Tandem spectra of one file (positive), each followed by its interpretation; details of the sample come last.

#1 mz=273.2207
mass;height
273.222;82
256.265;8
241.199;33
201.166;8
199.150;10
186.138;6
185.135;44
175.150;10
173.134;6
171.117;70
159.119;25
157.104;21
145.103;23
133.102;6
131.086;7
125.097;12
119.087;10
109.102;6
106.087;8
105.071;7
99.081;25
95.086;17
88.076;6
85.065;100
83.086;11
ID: Small ions: 173.134 C13H17+, 171.117 C13H15+, 133.102 C10H13+, 131.086 C10H11+, 109.102 C8H13+, 105.071 C8H9+, 99.081 C6H11O+, 95.086 C7H11+, 83.086 C6H11+. Observed at 379 s.

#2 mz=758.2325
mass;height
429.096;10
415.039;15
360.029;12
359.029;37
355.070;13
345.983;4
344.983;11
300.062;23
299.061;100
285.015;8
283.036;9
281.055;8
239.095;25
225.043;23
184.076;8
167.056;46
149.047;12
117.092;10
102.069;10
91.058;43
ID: Likely siloxane background ion. Confidence 0.95. Observed at 379 s.

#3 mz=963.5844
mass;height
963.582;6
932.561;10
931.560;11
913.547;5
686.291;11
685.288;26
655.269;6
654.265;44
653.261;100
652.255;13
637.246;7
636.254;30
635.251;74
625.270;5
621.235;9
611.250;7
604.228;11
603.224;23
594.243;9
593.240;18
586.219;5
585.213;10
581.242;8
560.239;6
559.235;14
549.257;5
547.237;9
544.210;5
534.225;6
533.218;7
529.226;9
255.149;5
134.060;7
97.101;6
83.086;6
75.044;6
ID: Mass differences fit CH4O to 931.560. Small ions: 97.101 C7H13+, 83.086 C6H11+, 75.044 C3H7O2+. Observed at 379 s.

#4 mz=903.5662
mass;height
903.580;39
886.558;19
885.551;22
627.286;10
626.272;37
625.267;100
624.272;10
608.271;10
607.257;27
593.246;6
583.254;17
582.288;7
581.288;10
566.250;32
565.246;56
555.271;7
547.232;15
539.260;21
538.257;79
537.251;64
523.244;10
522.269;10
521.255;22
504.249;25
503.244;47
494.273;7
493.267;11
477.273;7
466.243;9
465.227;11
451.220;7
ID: Best ion formula, uncertain: C55H75N4O7+. A better scan would help confirm this. Confidence 0.71. Observed at 379 s.
Assigned peaks: 504.249 = C29H34N3O5+ | 523.244 = C29H35N2O7+ | 537.251 = C32H33N4O4+ | 565.246 = C33H33N4O5+ | 566.250 = C33H34N4O5+• | 581.288 = C37H41O6+ | 582.288 = C36H40NO6+ | 583.254 = C33H35N4O6+ | 607.257 = C35H35N4O6+ | 624.272 = C36H38N3O7+ | 625.267 = C35H37N4O7+ | 627.286 = C35H39N4O7+ | 885.551 = C55H73N4O6+ loss of H2O | 886.558 = C55H74N4O6+•

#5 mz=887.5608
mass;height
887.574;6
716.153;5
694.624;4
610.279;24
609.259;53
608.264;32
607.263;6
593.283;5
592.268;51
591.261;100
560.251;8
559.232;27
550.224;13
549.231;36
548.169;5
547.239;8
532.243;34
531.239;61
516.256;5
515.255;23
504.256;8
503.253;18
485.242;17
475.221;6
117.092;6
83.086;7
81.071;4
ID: Small ions: 117.092 C6H13O2+, 83.086 C6H11+. Observed at 381 s.

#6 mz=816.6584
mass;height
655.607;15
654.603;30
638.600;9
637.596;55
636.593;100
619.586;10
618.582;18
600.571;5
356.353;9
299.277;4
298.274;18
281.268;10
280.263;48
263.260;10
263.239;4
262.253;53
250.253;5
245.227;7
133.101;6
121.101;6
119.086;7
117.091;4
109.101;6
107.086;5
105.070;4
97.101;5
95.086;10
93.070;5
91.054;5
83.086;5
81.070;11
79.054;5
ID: Ion C46H90NO10+, likely [M+H]+ of C46H89NO10; structure open. Confidence 0.85. Observed at 382 s.
Assigned peaks: 79.054 = C6H7+ | 81.070 = C6H9+ | 83.086 = C6H11+ | 91.054 = C7H7+ | 93.070 = C7H9+ | 95.086 = C7H11+ | 97.101 = C7H13+ | 105.070 = C8H9+ | 107.086 = C8H11+ | 109.101 = C8H13+ | 117.091 = C6H13O2+ | 119.086 = C9H11+ | 121.101 = C9H13+ | 133.101 = C10H13+ | 245.227 = C18H29+ | 250.253 = C17H32N+ | 262.253 = C18H32N+ | 263.239 = C18H31O+ | 280.263 = C18H34NO+ | 298.274 = C18H36NO2+ | 356.353 = C22H46NO2+ | 618.582 = C40H76NO3+ | 636.593 = C40H78NO4+ | 637.596 = C44H77O2+ | 654.603 = C40H80NO5+ | 655.607 = C44H79O3+

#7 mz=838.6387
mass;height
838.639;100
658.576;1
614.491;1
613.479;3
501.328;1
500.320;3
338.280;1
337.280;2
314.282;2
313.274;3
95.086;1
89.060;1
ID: Likely the lipid HexCer 40:1;O4 (C46H89NO10, [M+Na]+). Another ion of the same compound would help confirm this. Confidence 0.79. Observed at 382 s.
Assigned peaks: 95.086 = C7H11+ | 313.274 = C19H37O3+ | 314.282 = C20H37NNa+ | 658.576 = C40H77NNaO4+ | 838.639 = C46H89NNaO10+ precursor

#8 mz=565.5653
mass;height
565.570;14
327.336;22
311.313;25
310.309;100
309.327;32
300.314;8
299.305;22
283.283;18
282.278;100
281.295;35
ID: [M+H]+ of C36H72N2O2; probably N-[2-(hexadecanoylamino)ethyl]octadecanamide, CCCCCCCCCCCCCCCCCC(=O)NCCNC(=O)CCCCCCCCCCCCCCC or a near isomer. Confidence 0.73. Observed at 383 s.
Candidates for C36H72N2O2 [M+H]+, with the chance of each: 73% N-[2-(hexadecanoylamino)ethyl]octadecanamide, CCCCCCCCCCCCCCCCCC(=O)NCCNC(=O)CCCCCCCCCCCCCCC | 27% none of these
Assigned peaks: 281.295 = C18H37N2+ | 282.278 = C18H36NO+ | 299.305 = C18H39N2O+ | 309.327 = C20H41N2+ | 310.309 = C20H40NO+ | 327.336 = C20H43N2O+ | 565.570 = C36H73N2O2+ precursor

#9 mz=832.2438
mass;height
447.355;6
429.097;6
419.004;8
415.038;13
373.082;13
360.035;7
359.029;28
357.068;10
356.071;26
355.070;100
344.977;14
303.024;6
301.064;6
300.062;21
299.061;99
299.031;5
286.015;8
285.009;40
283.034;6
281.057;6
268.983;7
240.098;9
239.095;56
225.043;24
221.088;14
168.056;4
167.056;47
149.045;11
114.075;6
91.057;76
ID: Likely siloxane background ion. Confidence 0.95. Observed at 384 s.

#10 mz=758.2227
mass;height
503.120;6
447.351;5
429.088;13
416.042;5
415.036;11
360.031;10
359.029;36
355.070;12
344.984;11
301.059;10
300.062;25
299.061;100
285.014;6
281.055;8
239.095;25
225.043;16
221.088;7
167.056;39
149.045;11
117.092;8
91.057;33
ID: Likely siloxane background ion. Confidence 0.95. Observed at 385 s.

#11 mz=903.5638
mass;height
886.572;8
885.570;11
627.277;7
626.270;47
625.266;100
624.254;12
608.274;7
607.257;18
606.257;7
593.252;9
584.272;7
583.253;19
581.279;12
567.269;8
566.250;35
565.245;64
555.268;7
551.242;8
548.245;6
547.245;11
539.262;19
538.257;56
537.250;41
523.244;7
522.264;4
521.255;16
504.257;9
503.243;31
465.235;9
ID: Best ion formula, uncertain: C55H75N4O7+. A better scan would help confirm this. Confidence 0.77. Observed at 385 s.
Candidates for C55H74N4O7 [M+H]+, with the chance of each: 10% C=Cc1c(C)c2cc3nc(c4c5nc(cc6[nH]c(cc1[nH]2)c(C)c6CC)C(C)=C5C(=O)OC4(O)C(=O)OC)C(CCC(=O)OCC=C(C)CCCC(C)CCCC(C)CCCC(C)C)C3C | 90% none of these
Assigned peaks: 523.244 = C29H35N2O7+ | 537.250 = C32H33N4O4+ | 547.245 = C31H35N2O7+ | 548.245 = C35H34NO5+ | 551.242 = C35H35O6+ | 555.268 = C37H35N2O3+ | 565.245 = C33H33N4O5+ | 566.250 = C33H34N4O5+• | 581.279 = C34H37N4O5+ | 583.253 = C33H35N4O6+ | 593.252 = C37H37O7+ | 606.257 = C36H36N3O6+ | 607.257 = C35H35N4O6+ | 608.274 = C36H38N3O6+ | 625.266 = C35H37N4O7+

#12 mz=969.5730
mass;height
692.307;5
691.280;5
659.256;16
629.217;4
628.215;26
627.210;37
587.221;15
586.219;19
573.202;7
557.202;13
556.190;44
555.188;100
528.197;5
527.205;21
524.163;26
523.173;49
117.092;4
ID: Best ion formula, uncertain: C57H78N4NaO8+. Another ion of the same compound would help confirm this. Confidence 0.67. Observed at 385 s.
Assigned peaks: 587.221 = C36H31N2O6+ | 627.210 = C36H32N2NaO7+

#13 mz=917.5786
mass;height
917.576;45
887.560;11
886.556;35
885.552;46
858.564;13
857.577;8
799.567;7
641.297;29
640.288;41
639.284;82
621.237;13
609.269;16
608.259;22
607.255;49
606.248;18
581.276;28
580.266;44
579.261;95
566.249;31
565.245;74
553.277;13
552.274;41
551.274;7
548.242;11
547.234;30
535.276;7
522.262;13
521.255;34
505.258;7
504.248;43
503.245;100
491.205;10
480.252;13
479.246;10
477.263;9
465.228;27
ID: Mass differences fit CH4O to 885.552. Observed at 386 s.

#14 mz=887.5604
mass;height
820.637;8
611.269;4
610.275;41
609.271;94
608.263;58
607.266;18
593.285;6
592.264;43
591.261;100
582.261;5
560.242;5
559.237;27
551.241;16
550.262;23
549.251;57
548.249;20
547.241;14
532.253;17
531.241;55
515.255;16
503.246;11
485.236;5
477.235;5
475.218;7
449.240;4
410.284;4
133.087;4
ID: Best ion formula, uncertain: C55H73N4O6+. The selected precursor is its M+2 isotope peak. Confidence 0.69. Observed at 387 s.

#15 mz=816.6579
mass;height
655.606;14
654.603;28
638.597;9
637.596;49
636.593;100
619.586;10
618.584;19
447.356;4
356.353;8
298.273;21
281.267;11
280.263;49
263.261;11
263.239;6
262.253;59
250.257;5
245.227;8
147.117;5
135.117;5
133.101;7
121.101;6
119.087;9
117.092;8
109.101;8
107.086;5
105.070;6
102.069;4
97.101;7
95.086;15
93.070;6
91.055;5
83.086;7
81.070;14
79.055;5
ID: Ion C46H90NO10+, likely [M+H]+ of C46H89NO10; structure open. Confidence 0.85. Observed at 388 s.
Assigned peaks: 79.055 = C6H7+ | 81.070 = C6H9+ | 83.086 = C6H11+ | 91.055 = C7H7+ | 93.070 = C7H9+ | 95.086 = C7H11+ | 97.101 = C7H13+ | 105.070 = C8H9+ | 107.086 = C8H11+ | 109.101 = C8H13+ | 121.101 = C9H13+ | 133.101 = C10H13+ | 135.117 = C10H15+ | 147.117 = C11H15+ | 245.227 = C18H29+ | 262.253 = C18H32N+ | 280.263 = C18H34NO+ | 298.273 = C18H36NO2+ | 356.353 = C22H46NO2+ | 618.584 = C40H76NO3+ | 619.586 = C44H75O+ | 636.593 = C40H78NO4+ | 654.603 = C40H80NO5+ | 655.606 = C44H79O3+

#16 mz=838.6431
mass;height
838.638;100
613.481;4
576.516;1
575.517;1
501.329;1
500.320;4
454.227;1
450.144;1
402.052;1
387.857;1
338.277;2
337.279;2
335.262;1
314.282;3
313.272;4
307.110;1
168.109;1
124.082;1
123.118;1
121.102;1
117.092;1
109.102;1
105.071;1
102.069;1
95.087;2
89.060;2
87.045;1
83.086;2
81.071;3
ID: Best ion formula, uncertain: C46H89NNaO10+. Another ion of the same compound would help confirm this. Confidence 0.80. Observed at 388 s.
Assigned peaks: 81.071 = C6H9+ | 83.086 = C6H11+ | 87.045 = C4H7O2+ | 95.087 = C7H11+ | 105.071 = C8H9+ | 109.102 = C8H13+ | 117.092 = C6H13O2+ | 121.102 = C9H13+ | 123.118 = C9H15+ | 313.272 = C19H37O3+ | 314.282 = C20H37NNa+ | 335.262 = C24H33N+• | 838.638 = C46H89NNaO10+ precursor

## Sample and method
Source: Zea mays with Bacillus subtilis
Mass spectrometer: Q-Exactive
Preparation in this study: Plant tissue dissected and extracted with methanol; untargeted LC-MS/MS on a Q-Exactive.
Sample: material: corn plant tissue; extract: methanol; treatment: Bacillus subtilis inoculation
Project: Corn-Bacillus Interaction V
Tags: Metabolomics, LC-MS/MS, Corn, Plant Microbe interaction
